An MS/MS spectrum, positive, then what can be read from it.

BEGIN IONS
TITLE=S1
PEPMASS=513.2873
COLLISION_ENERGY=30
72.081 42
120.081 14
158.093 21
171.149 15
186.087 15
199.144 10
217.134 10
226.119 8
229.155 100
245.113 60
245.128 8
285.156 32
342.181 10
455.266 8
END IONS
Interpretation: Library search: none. No formula scored well. Small ions: 171.149 C9H19N2O+, 158.093 C6H12N3O2+, 120.081 C8H10N+.
